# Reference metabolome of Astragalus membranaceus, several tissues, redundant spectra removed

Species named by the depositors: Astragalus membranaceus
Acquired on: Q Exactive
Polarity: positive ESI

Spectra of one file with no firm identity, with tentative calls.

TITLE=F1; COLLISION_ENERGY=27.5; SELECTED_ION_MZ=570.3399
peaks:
[570.3398,5200] (C26H53NO10P+ precursor)
[552.3297,1310] (C26H51NO9P+ (H2O lost))
[534.3204,500] (C26H49NO8P+ (2 H2O lost))
[452.2405,710] (C20H39NO8P+)
[184.0733,10000] (C5H15NO4P+)
[124.9999,1350] (C2H6O4P+)
[104.1074,8130] (C5H14NO+)
[86.0971,3091] (C5H12N+)
[71.0738,140]
[60.0817,1000] (C3H10N+)
$$$$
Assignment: Tentatively the lipid LPC 18:1;O3 (C26H52NO10P, [M+H]+). Estimated probability 0.95.

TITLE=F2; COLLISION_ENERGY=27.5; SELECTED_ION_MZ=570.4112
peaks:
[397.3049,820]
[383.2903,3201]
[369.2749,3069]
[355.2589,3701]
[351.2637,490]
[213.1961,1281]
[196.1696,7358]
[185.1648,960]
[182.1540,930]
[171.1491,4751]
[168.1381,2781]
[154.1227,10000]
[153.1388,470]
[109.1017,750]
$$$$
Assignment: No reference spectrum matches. Formula candidates: C30H56N3O7+, score 0.22. Fragments with one fitting formula: 171.1491 C9H19N2O+, 154.1227 C9H16NO+, 109.1017 C8H13+.

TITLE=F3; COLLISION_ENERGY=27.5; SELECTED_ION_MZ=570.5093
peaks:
[570.5095,6821] (C34H68NO5+ precursor)
[552.4987,10000] (C34H66NO4+ (H2O lost))
[534.4867,1591]
[280.2630,2020] (C18H34NO+)
[262.2530,3550] (C18H32N+)
[109.1017,1080] (C8H13+)
[97.1019,1060] (C7H13+)
[95.0861,2140] (C7H11+)
[91.0548,1150] (C7H7+)
[83.0865,1080] (C6H11+)
[81.0705,1920] (C6H9+)
[69.0707,1560] (C5H9+)
[67.0551,1689] (C5H7+)
[60.0453,8599] (C2H6NO+)
$$$$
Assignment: Ion C34H68NO5+, likely [M+H]+ of C34H67NO5; structure open. Estimated probability 0.97.

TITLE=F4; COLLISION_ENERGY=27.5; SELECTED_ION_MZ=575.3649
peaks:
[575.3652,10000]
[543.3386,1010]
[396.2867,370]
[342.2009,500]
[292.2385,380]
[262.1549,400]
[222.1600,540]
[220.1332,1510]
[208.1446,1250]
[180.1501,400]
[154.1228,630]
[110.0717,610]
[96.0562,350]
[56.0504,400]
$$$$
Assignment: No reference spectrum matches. Formula candidates: C27H51N4O9+, score 0.24. Losses from the precursor: CH4O to 543.3386. Fragments with one fitting formula: 154.1228 C9H16NO+, 110.0717 C5H8N3+, 96.0562 C4H6N3+. Possible markers: 110.0717 (histidine immonium).

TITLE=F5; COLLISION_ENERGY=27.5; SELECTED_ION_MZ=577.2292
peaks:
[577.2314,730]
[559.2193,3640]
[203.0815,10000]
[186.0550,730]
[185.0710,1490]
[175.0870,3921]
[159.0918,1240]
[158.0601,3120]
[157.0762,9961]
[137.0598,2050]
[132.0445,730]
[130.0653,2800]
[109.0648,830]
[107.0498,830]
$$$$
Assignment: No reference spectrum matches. Formula candidates: C30H33N4O8+, score 0.50. If right, neutral C30H32N4O8, [M+H]+. If C30H33N4O8+: assigned ions: 559.2193 C30H31N4O7+, 203.0815 C11H11N2O2+, 186.0550 C11H8NO2+, 185.0710 C11H9N2O+, 175.0870 C10H11N2O+, 159.0918 C10H11N2+, 158.0601 C10H8NO+, 157.0762 C10H9N2+, 137.0598 C8H9O2+, 132.0445 C8H6NO+, 130.0653 C9H8N+, 109.0648 C7H9O+, 107.0498 C7H7O+. Losses from the precursor: H2O to 559.2193.

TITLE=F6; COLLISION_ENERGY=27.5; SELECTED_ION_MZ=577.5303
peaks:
[280.2634,10000] (C18H34NO+)
[263.2375,2120] (C18H31O+)
[245.2261,1560] (C18H29+)
[133.1010,1331] (C10H13+)
[123.1171,1460] (C9H15+)
[119.0856,1170] (C9H11+)
[109.1017,2070] (C8H13+)
[97.1016,1370] (C7H13+)
[95.0861,3679] (C7H11+)
[93.0705,1390] (C7H9+)
[83.0863,2549] (C6H11+)
[81.0706,3950] (C6H9+)
[69.0708,2810] (C5H9+)
[67.0551,2170] (C5H7+)
$$$$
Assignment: Best ion formula, uncertain: C36H69N2O3+. Estimated probability 0.54.

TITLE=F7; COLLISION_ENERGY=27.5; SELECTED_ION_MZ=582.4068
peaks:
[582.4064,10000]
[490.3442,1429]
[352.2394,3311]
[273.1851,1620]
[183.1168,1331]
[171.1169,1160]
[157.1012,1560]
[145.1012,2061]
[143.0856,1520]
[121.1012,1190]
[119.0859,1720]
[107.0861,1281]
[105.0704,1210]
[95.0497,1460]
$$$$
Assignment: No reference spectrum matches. No confident formula. Fragments with one fitting formula: 171.1169 C13H15+, 157.1012 C12H13+, 145.1012 C11H13+, 143.0856 C11H11+, 121.1012 C9H13+, 119.0859 C9H11+, 107.0861 C8H11+, 105.0704 C8H9+, 95.0497 C6H7O+.

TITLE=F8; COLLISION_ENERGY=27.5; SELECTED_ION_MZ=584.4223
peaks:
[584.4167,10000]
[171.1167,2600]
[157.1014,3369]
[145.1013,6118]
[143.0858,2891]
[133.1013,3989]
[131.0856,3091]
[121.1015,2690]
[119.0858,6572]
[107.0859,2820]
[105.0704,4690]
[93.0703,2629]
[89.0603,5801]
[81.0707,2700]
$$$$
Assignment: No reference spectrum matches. No confident formula. Fragments with one fitting formula: 171.1167 C13H15+, 157.1014 C12H13+, 145.1013 C11H13+, 143.0858 C11H11+, 133.1013 C10H13+, 131.0856 C10H11+, 121.1015 C9H13+, 119.0858 C9H11+, 107.0859 C8H11+, 105.0704 C8H9+, 93.0703 C7H9+, 89.0603 C4H9O2+. Possible markers: 89.0603 (polyethylene glycol unit).

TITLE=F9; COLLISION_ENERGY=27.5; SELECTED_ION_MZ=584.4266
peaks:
[397.3061,2371] (C22H41N2O4+)
[369.2760,390]
[355.2591,370]
[341.2434,2440] (C18H33N2O4+)
[224.2010,350]
[196.1689,560]
[171.1492,4590] (C9H19N2O+)
[157.1336,590] (C8H17N2O+)
[154.1227,10000] (C9H16NO+)
[153.1387,390]
[140.1070,840] (C8H14NO+)
[109.1015,620] (C8H13+)
[95.0862,340]
[56.0505,390]
$$$$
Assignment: Best ion formula, uncertain: C31H58N3O7+. Estimated probability 0.62.

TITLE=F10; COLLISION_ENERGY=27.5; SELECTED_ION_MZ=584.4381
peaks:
[584.4383,10000] (C30H58N5O6+ precursor)
[566.4278,800] (C30H56N5O5+ (H2O lost))
[453.3438,740] (C24H45N4O4+ from *C(=O)CCCCCNC(=O)CCCCCNC(=O)CCCCCNC(=O)CCCCCN)
[358.2701,910] (C18H36N3O4+ from *NCCCCCC(=O)NCCCCCC(=O)NCCCCCC(=O)O)
[341.2431,1120] (C18H33N2O4+ from *CCCCCC(=O)NCCCCCC(=O)NCCCCCC(=O)O)
[340.2595,1100] (C18H34N3O3+ from *C(=O)CCCCCNC(=O)CCCCCNC(=O)CCCCCN)
[322.2489,1300] (C18H32N3O2+)
[245.1858,1090] (C12H25N2O3+ from *NCCCCCC(=O)NCCCCCC(=O)O)
[228.1593,2859] (C12H22NO3+ from *CCCCCC(=O)NCCCCCC(=O)O)
[227.1752,2111] (C12H23N2O2+ from *C(=O)CCCCCNC(=O)CCCCCN)
[226.1912,720] (C12H24N3O+)
[209.1648,2321] (C12H21N2O+)
[114.0916,5869] (C6H12NO+ from *C(=O)CCCCCN)
[96.0813,1639] (C6H10N+)
$$$$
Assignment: [M+H]+ of C30H57N5O6, probably NCCCCCC(=O)NCCCCCC(=O)NCCCCCC(=O)NCCCCCC(=O)NCCCCCC(=O)O. Class: Fatty Acyls. Estimated probability 0.80.
Structure candidates for C30H57N5O6 [M+H]+, most likely first: NCCCCCC(=O)NCCCCCC(=O)NCCCCCC(=O)NCCCCCC(=O)NCCCCCC(=O)O, p=80%; other, p=20%

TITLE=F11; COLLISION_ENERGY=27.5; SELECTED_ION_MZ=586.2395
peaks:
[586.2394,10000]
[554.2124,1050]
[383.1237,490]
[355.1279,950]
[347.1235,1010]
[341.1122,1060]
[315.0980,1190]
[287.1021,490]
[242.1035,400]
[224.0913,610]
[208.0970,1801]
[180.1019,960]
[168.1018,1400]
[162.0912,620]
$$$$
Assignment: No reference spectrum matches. Formula candidates: C29H36N3O10+, score 0.16.

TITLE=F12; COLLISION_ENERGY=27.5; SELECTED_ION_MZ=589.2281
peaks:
[589.2275,10000] (C30H37O12+ precursor)
[571.2186,2410] (C30H35O11+ (H2O lost))
[543.2227,940] (C29H35O10+ (CH2O2 lost))
[539.1945,800]
[488.2077,1180]
[473.1799,670] (C25H29O9+)
[456.1779,1820] (C25H28O8+•)
[445.1477,660]
[430.1949,1100]
[429.1914,2250] (C24H29O7+)
[428.1848,700] (C24H28O7+•)
[415.1748,750] (C23H27O7+)
[401.1590,2340] (C22H25O7+)
[400.1528,990] (C22H24O7+•)
$$$$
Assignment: Best ion formula, uncertain: C30H37O12+. Estimated probability 0.61.

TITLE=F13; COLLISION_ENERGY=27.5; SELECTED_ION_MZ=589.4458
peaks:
[589.4450,9380] (C36H61O6+ precursor)
[295.1909,390]
[277.1799,2220] (C17H25O3+)
[161.0958,780] (C11H13O+)
[137.0597,10000] (C8H9O2+)
[135.1165,350]
[111.0445,1660] (C6H7O2+)
[109.1014,740] (C8H13+)
[95.0861,1420] (C7H11+)
[81.0705,1620] (C6H9+)
[71.0863,880] (C5H11+)
[67.0551,740] (C5H7+)
[57.0707,1090] (C4H9+)
[55.0550,380]
$$$$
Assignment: Best ion formula, uncertain: C36H61O6+. Estimated probability 0.66.

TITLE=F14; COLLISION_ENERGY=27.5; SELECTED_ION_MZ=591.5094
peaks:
[296.2584,10000] (C18H34NO2+)
[279.2318,2620] (C18H31O2+)
[153.1275,4150] (C10H17O+)
[149.1323,760] (C11H17+)
[135.1168,1670] (C10H15+)
[121.1010,1281] (C9H13+)
[109.1014,1300] (C8H13+)
[107.0859,1170] (C8H11+)
[95.0860,1890] (C7H11+)
[93.0703,1281] (C7H9+)
[83.0862,1620] (C6H11+)
[81.0707,1980] (C6H9+)
[69.0708,2571] (C5H9+)
[67.0551,1300] (C5H7+)
$$$$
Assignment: Best ion formula, uncertain: C36H67N2O4+. Estimated probability 0.50.

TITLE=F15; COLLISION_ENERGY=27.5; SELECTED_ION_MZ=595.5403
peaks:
[298.2736,7549] (C18H36NO2+)
[280.2632,10000] (C18H34NO+)
[263.2370,990] (C18H31O+)
[250.2526,1200] (C17H32N+)
[109.1015,1660] (C8H13+)
[107.0858,950] (C8H11+)
[97.1016,1180] (C7H13+)
[95.0859,2720] (C7H11+)
[93.0703,850] (C7H9+)
[83.0860,1970] (C6H11+)
[81.0706,2510] (C6H9+)
[69.0707,1870] (C5H9+)
[67.0550,970] (C5H7+)
[57.0708,1100] (C4H9+)
$$$$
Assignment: Best ion formula, uncertain: C36H71N2O4+. Estimated probability 0.81.

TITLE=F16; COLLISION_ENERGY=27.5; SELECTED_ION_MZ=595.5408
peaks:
[280.2635,10000] (C18H34NO+)
[263.2370,3120] (C18H31O+)
[245.2260,960] (C18H29+)
[133.1010,920] (C10H13+)
[123.1167,1030] (C9H15+)
[121.1011,1340] (C9H13+)
[109.1017,2529] (C8H13+)
[97.1019,900] (C7H13+)
[95.0863,3169] (C7H11+)
[93.0704,1310] (C7H9+)
[83.0862,2000] (C6H11+)
[81.0705,3640] (C6H9+)
[69.0706,2220] (C5H9+)
[67.0550,890] (C5H7+)
$$$$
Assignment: Best ion formula, uncertain: C36H71N2O4+. Estimated probability 0.81.

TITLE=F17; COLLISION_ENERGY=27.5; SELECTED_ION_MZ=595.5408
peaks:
[298.2744,5542] (C18H36NO2+)
[280.2634,10000] (C18H34NO+)
[263.2373,910] (C18H31O+)
[250.2531,880] (C17H32N+)
[121.1014,900] (C9H13+)
[109.1015,2380] (C8H13+)
[97.1015,1479] (C7H13+)
[95.0861,2720] (C7H11+)
[83.0861,1840] (C6H11+)
[81.0706,2671] (C6H9+)
[71.0863,970] (C5H11+)
[69.0707,2469] (C5H9+)
[67.0552,2350] (C5H7+)
[55.0552,1000] (C4H7+)
$$$$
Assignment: Best ion formula, uncertain: C36H71N2O4+. Estimated probability 0.81.

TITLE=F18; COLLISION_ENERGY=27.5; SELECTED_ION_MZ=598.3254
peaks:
[355.2842,3650] (C21H39O4+)
[337.2733,5459] (C21H37O3+)
[263.2370,10000] (C18H31O+)
[245.2267,5078] (C18H29+)
[123.1171,2450] (C9H15+)
[121.1015,2729] (C9H13+)
[109.1015,4880] (C8H13+)
[97.1017,2061] (C7H13+)
[95.0861,9028] (C7H11+)
[93.0705,2450] (C7H9+)
[83.0862,2280] (C6H11+)
[81.0706,9292] (C6H9+)
[69.0708,2849] (C5H9+)
[67.0551,5298] (C5H7+)
$$$$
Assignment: Tentatively the lipid SQMG 18:2 (C27H48O11S, [M+NH4]+). Estimated probability 0.57.

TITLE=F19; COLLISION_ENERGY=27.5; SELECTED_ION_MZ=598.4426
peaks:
[425.3382,620] (C24H45N2O4+)
[411.3219,660] (C23H43N2O4+)
[383.2906,3000] (C21H39N2O4+)
[369.2745,3420] (C20H37N2O4+)
[365.2809,350]
[351.2648,490] (C20H35N2O3+)
[224.2006,1420] (C14H26NO+)
[213.1962,340]
[210.1855,670] (C13H24NO+)
[196.1696,2290] (C12H22NO+)
[171.1492,4919] (C9H19N2O+)
[154.1227,10000] (C9H16NO+)
[153.1384,540] (C9H17N2+)
[109.1016,770] (C8H13+)
$$$$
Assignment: Best ion formula, uncertain: C32H60N3O7+. Estimated probability 0.51.

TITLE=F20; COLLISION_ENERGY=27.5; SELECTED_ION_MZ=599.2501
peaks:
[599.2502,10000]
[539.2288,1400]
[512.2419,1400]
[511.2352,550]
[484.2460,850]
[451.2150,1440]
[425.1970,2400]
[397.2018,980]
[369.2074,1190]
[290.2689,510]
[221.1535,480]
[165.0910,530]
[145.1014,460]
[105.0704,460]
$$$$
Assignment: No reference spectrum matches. Formula candidates: C33H35N4O7+, score 0.10. Losses from the precursor: C2H4O2 to 539.2288. Fragments with one fitting formula: 145.1014 C11H13+, 105.0704 C8H9+.

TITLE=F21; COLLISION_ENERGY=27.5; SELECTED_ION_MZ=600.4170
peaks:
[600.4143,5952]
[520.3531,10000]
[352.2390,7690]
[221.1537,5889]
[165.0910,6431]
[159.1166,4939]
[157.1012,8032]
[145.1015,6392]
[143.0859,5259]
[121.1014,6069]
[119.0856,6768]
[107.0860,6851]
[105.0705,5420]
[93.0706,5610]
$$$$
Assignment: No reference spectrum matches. No confident formula. Fragments with one fitting formula: 159.1166 C12H15+, 157.1012 C12H13+, 145.1015 C11H13+, 143.0859 C11H11+, 121.1014 C9H13+, 119.0856 C9H11+, 107.0860 C8H11+, 105.0705 C8H9+, 93.0706 C7H9+.

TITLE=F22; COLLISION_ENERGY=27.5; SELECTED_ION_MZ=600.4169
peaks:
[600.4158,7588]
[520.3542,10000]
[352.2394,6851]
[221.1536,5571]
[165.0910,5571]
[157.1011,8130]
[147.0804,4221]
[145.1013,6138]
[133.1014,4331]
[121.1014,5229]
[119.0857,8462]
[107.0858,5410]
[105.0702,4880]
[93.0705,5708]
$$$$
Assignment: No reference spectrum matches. Formula candidates: C36H59NO4P+, score 0.15. Fragments with one fitting formula: 157.1011 C12H13+, 145.1013 C11H13+, 133.1014 C10H13+, 121.1014 C9H13+, 119.0857 C9H11+, 107.0858 C8H11+, 105.0702 C8H9+, 93.0705 C7H9+.

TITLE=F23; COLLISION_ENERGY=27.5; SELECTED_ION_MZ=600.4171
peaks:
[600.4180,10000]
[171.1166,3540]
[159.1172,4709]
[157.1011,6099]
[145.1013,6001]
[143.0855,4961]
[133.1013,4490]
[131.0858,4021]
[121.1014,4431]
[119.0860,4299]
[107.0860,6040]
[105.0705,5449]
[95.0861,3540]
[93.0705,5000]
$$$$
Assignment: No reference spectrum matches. Formula candidates: C36H59NO4P+, score 0.17. Fragments with one fitting formula: 171.1166 C13H15+, 159.1172 C12H15+, 157.1011 C12H13+, 145.1013 C11H13+, 143.0855 C11H11+, 133.1013 C10H13+, 131.0858 C10H11+, 121.1014 C9H13+, 119.0860 C9H11+, 107.0860 C8H11+, 105.0705 C8H9+, 95.0861 C7H11+, 93.0705 C7H9+.

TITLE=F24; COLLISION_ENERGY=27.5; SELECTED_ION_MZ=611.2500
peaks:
[611.2505,10000] (C34H35N4O7+ precursor)
[579.2263,700] (C33H31N4O6+ (CH4O lost))
[561.2127,670] (C33H29N4O5+ (CH6O2 lost))
[537.2112,560]
[519.2034,540] (C31H27N4O4+ (C3H8O3 lost))
[517.2234,520]
[507.2024,2290] (C30H27N4O4+)
[499.2158,360]
[493.2267,460] (C32H31NO4+•)
[491.2073,350]
[475.2168,520]
[473.2349,340] (C31H29N4O+)
[465.2294,330]
[463.2143,640] (C29H27N4O2+)
$$$$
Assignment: Best ion formula, uncertain: C34H35N4O7+. Class: Tetrapyrroles and derivatives. Estimated probability 0.89.
Structure candidates for C34H34N4O7 [M+H]+, most likely first: CCC1=C(C)c2cc3nc(cc4[nH]c(c5c6[nH]c(cc1n2)c(C)c6C(=O)OC5=O)C(CCC(=O)OC)C4(C)O)C(C)=C3C(C)=O, p=19%; other, p=81%

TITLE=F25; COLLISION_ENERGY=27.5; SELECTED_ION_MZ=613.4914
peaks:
[553.2054,200]
[318.2402,10000] (C18H33NNaO2+)
$$$$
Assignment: Best ion formula, uncertain: C36H66N2NaO4+. Estimated probability 0.53.

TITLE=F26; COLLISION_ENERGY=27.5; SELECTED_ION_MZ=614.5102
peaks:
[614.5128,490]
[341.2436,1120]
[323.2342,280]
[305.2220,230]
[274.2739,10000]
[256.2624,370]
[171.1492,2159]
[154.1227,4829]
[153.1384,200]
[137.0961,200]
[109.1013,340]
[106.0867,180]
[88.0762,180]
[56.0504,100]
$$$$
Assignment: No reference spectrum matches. Formula candidates: C34H68N3O6+, score 0.20. Fragments with one fitting formula: 171.1492 C9H19N2O+, 154.1227 C9H16NO+.

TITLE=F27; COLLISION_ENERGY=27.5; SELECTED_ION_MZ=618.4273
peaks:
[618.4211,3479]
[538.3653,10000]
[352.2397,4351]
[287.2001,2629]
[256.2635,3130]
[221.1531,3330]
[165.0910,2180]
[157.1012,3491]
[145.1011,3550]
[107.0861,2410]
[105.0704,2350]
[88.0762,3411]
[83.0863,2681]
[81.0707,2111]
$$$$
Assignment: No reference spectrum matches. No confident formula. Fragments with one fitting formula: 157.1012 C12H13+, 145.1011 C11H13+, 107.0861 C8H11+, 105.0704 C8H9+, 88.0762 C4H10NO+, 83.0863 C6H11+.

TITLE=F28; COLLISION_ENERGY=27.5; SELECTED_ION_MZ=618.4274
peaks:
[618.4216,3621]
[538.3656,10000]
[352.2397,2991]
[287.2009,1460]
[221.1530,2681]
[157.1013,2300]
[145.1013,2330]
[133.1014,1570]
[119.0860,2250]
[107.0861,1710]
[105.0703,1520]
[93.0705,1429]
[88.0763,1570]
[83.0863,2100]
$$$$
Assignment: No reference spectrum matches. No confident formula. Fragments with one fitting formula: 157.1013 C12H13+, 145.1013 C11H13+, 133.1014 C10H13+, 119.0860 C9H11+, 107.0861 C8H11+, 105.0703 C8H9+, 93.0705 C7H9+, 88.0763 C4H10NO+.

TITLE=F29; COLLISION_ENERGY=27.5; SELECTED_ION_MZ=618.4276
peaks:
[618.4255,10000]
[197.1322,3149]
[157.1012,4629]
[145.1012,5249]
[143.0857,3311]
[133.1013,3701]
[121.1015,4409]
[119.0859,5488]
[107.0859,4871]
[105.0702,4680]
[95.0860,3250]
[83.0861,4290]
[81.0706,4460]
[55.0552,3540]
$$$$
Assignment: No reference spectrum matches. Formula candidates: C36H61NO5P+, score 0.16. Fragments with one fitting formula: 157.1012 C12H13+, 145.1012 C11H13+, 143.0857 C11H11+, 133.1013 C10H13+, 121.1015 C9H13+, 119.0859 C9H11+, 107.0859 C8H11+, 105.0702 C8H9+, 95.0860 C7H11+, 83.0861 C6H11+.
